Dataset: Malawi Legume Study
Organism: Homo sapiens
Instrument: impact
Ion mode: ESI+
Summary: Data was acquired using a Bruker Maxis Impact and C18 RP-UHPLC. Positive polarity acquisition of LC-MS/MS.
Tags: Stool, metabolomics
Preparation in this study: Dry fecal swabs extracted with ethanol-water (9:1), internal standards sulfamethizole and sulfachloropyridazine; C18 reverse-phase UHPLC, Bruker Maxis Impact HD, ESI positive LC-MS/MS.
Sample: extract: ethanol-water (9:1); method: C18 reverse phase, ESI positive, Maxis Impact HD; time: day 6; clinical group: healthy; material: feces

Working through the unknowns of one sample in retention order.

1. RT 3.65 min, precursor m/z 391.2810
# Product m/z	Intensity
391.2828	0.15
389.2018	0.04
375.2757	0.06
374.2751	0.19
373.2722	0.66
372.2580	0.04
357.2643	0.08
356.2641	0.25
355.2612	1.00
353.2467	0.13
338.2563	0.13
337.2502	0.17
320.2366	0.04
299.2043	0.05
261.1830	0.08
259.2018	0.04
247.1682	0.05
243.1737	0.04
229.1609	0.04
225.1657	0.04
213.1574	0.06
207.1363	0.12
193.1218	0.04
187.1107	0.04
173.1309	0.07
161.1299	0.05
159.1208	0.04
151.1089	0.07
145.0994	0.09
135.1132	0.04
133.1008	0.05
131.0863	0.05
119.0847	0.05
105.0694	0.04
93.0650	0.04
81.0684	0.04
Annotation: Tentatively cholic acid, CC(CCC(=O)O)C1CCC2C3C(O)CC4CC(O)CCC4(C)C3CC(O)C12C or a related isomer (C24H40O5, [M+H-H2O]+). Likely class: Steroids and steroid derivatives. Estimated probability 0.57.
Peaks:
119.0847 C9H11+
131.0863 C10H11+
133.1008 C10H13+
193.1218 C12H17O2+ (C12H22O2 lost)
247.1682 C16H23O2+ (C8H16O2 lost)
261.1830 C17H25O2+ (C7H14O2 lost)
337.2502 C24H33O+ (3 H2O lost)
355.2612 C24H35O2+ (2 H2O lost)
373.2722 C24H37O3+ (H2O lost)
391.2828 C24H39O4+ precursor
Candidates, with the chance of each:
3beta-Hydroxy-11-oxo-5beta-cholan-24-oic Acid, CC(CCC(=O)O)C1CCC2C3CCC4CC(O)CCC4(C)C3C(=O)CC12C as [M+H]+ (6%)
cholic acid, CC(CCC(=O)O)C1CCC2C3C(O)CC4CC(O)CCC4(C)C3CC(O)C12C as [M+H-H2O]+ (4%)
3a,7k-chenodeoxy-cholic-acid, CC(CCC(=O)O)C1CCC2C3C(=O)CC4CC(O)CCC4(C)C3CCC12C as [M+H]+ (4%)
something else (86%)

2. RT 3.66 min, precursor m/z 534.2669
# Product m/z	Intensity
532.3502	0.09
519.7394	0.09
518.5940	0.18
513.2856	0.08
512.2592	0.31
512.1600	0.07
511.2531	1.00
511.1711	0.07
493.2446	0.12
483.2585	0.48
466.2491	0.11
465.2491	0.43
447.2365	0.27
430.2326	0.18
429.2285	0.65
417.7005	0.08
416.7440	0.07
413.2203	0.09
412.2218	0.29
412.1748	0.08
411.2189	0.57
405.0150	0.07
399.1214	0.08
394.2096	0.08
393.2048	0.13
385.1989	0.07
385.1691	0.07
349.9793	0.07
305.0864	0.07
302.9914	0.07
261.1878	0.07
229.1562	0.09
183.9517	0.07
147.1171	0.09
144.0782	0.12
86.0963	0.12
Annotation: Small ions: 147.1171 C11H15+, 86.0963 C5H12N+. Formula: undetermined. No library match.

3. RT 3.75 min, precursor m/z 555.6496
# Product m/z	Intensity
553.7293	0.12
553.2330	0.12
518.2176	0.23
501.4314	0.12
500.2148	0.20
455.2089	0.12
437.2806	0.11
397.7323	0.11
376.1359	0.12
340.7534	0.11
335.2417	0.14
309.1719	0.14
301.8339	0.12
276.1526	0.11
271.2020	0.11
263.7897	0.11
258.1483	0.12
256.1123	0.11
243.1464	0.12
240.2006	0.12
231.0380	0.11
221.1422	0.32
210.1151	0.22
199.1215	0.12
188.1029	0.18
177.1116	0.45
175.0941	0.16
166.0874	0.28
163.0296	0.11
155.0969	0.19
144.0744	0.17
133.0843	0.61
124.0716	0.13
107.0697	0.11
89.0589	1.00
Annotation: Small ions: 107.0697 C4H11O3+, 89.0589 C4H9O2+. Formula: undetermined. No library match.

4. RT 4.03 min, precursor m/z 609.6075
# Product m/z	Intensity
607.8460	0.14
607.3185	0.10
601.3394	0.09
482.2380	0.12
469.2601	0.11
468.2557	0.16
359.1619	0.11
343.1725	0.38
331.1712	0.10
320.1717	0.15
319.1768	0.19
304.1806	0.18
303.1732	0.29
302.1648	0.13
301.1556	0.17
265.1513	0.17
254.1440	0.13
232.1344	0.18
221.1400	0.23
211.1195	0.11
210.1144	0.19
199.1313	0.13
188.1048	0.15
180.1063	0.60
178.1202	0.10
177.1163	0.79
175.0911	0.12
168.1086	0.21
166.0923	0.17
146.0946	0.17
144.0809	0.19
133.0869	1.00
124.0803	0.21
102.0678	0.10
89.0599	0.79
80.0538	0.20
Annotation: Small ions: 144.0809 C10H10N+, 89.0599 C4H9O2+. Formula: undetermined. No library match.

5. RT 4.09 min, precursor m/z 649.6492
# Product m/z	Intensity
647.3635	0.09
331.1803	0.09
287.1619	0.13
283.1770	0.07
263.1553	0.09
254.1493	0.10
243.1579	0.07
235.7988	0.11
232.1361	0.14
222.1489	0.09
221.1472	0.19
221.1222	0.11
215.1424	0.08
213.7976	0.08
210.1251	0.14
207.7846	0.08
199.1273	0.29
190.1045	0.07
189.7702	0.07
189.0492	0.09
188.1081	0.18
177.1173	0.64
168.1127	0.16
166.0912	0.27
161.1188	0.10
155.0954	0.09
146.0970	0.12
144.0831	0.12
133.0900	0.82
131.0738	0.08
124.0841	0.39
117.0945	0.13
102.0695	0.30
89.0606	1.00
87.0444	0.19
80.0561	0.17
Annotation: Small ions: 146.0970 C10H12N+, 89.0606 C4H9O2+, 87.0444 C4H7O2+. Formula: undetermined. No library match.

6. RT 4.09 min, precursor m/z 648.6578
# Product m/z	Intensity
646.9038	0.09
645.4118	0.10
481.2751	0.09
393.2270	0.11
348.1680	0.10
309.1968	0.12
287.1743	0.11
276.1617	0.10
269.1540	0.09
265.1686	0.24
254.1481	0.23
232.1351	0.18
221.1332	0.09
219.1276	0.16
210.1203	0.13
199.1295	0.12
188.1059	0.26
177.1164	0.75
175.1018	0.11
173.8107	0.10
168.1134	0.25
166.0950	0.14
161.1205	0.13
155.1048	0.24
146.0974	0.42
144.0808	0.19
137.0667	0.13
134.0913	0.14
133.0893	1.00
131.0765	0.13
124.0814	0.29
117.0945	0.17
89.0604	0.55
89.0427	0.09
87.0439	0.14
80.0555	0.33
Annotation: Small ions: 146.0974 C10H12N+, 144.0808 C10H10N+, 89.0604 C4H9O2+, 87.0439 C4H7O2+. Formula: undetermined. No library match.

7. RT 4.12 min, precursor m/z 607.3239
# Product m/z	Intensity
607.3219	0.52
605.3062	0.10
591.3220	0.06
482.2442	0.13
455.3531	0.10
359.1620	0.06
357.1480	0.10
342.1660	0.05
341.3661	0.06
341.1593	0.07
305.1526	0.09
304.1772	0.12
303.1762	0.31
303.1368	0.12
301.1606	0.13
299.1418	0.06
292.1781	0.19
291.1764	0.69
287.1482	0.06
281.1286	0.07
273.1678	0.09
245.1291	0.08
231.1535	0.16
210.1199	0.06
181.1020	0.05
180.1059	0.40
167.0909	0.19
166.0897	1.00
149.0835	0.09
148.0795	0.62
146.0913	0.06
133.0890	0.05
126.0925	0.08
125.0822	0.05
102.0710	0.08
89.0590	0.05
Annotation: Small ions: 146.0913 C5H12N3O2+, 126.0925 C7H12NO+, 89.0590 C4H9O2+. Formula: undetermined. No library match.

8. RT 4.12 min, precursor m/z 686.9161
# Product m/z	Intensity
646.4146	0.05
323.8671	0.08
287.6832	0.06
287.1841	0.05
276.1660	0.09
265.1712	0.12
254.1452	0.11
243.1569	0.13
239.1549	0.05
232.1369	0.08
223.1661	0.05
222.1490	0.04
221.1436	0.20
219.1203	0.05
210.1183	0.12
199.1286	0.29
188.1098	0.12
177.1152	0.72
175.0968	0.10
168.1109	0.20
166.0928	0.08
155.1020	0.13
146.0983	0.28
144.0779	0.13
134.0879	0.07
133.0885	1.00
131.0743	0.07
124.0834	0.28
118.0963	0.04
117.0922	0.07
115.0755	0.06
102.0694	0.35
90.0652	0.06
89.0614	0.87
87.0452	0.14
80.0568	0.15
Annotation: Small ions: 117.0922 C6H13O2+, 87.0452 C4H7O2+. Formula: undetermined. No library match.

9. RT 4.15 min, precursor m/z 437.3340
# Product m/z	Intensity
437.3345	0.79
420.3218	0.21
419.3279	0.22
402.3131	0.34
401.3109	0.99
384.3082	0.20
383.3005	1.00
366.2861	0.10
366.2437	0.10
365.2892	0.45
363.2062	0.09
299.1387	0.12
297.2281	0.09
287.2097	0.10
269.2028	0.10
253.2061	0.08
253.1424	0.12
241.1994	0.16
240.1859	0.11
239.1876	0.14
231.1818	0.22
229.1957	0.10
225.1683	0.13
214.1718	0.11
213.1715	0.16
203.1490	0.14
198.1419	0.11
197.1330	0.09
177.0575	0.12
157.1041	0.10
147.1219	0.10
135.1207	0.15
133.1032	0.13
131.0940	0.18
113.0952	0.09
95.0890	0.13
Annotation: Neutral losses: 2 H2O to 401.3109, 3 H2O to 383.3005. Formula: undetermined. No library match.

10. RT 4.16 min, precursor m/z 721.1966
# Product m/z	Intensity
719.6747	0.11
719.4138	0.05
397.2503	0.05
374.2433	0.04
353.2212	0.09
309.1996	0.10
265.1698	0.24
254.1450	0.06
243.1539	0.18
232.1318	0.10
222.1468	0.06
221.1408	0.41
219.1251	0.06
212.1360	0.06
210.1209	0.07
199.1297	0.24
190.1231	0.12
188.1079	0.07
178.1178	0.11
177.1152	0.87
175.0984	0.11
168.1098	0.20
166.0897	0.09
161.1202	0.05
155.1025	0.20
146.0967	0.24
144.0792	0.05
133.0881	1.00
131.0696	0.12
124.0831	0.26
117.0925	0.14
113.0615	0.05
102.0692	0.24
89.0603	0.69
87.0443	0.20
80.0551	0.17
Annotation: Small ions: 146.0967 C10H12N+, 89.0603 C4H9O2+, 87.0443 C4H7O2+. Formula: undetermined. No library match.

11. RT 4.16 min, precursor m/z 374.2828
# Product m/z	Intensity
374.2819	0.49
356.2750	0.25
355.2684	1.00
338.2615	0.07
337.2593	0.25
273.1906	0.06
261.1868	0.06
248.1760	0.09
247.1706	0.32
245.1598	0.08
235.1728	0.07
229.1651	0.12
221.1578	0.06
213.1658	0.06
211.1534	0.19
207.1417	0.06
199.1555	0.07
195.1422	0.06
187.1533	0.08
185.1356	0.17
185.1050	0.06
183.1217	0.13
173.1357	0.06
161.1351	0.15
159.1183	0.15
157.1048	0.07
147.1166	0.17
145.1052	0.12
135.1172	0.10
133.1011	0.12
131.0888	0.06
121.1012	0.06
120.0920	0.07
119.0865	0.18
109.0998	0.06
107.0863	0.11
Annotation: Small ions: 147.1166 C11H15+, 135.1172 C10H15+, 133.1011 C10H13+, 121.1012 C9H13+, 119.0865 C9H11+, 107.0863 C8H11+. Formula: undetermined. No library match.

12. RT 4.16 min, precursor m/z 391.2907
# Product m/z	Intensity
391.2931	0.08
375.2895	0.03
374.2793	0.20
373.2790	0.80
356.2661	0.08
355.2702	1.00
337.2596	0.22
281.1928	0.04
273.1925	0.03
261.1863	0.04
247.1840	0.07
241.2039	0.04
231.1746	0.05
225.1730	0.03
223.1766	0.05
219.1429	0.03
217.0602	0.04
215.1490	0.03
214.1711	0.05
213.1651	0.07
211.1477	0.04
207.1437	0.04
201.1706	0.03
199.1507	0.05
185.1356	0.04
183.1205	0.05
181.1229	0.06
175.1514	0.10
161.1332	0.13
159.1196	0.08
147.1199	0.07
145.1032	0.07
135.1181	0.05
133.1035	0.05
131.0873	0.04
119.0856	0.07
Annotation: Neutral losses: H2O to 373.2790, 2 H2O to 355.2702, 3 H2O to 337.2596. Small ions: 161.1332 C12H17+, 119.0856 C9H11+. Ranked ion formulas (unconfirmed): C18H39N4O5+ (score 0.15, explains 60%). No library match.

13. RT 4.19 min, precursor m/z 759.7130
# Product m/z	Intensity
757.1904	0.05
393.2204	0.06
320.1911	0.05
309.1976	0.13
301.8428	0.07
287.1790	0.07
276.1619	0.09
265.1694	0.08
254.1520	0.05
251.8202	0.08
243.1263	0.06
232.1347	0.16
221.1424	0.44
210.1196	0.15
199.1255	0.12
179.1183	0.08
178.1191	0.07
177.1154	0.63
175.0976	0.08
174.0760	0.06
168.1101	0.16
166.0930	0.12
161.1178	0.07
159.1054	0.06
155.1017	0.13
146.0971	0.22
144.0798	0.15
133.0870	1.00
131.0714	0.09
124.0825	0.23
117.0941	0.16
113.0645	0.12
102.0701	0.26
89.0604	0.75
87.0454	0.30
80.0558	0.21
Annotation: Small ions: 146.0971 C10H12N+, 89.0604 C4H9O2+, 87.0454 C4H7O2+. Formula: undetermined. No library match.

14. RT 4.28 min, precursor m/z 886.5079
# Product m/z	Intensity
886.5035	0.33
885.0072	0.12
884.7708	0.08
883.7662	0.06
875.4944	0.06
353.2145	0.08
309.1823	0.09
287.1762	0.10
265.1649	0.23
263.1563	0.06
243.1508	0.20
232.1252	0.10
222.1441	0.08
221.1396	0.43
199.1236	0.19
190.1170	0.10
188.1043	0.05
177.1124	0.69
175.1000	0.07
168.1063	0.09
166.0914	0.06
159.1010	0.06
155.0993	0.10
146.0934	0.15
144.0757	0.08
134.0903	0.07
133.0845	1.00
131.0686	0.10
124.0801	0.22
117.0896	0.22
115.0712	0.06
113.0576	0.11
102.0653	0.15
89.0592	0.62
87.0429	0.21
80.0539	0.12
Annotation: Small ions: 144.0757 C5H10N3O2+, 102.0653 C3H8N3O+, 89.0592 C4H9O2+, 87.0429 C4H7O2+. Formula: undetermined. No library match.

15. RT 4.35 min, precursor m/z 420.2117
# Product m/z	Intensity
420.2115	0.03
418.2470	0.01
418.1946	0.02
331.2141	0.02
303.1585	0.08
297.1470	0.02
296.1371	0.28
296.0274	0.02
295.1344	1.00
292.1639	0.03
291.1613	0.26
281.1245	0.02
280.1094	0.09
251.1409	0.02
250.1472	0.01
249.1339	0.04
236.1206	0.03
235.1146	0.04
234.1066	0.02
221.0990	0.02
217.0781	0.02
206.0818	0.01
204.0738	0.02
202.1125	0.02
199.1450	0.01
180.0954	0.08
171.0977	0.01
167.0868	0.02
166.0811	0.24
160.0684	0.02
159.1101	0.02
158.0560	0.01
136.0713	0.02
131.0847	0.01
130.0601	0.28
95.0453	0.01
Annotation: Ranked ion formulas (unconfirmed): C22H28F2N3O3+ (score 0.77, explains 98%). Top candidate: [M+H]+ of C22H27F2N3O3. If C22H28F2N3O3+: fragments: 295.1344 C19H19O3+, 280.1094 C13H15FN3O3+, 180.0954 C6H12F2N3O+, 130.0601 C4H8N3O2+. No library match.

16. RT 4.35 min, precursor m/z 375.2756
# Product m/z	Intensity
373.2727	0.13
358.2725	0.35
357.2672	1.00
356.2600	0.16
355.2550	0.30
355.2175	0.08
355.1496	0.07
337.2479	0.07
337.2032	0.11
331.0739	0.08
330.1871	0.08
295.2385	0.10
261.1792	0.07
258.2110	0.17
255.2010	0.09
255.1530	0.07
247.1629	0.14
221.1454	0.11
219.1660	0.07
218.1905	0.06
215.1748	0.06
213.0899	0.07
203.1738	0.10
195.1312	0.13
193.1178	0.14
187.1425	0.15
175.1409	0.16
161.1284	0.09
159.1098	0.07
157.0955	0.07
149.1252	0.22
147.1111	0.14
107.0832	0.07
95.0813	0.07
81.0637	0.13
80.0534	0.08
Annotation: Ranked ion formulas (unconfirmed): C21H35N4O2+ (score 0.13, explains 36%). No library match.
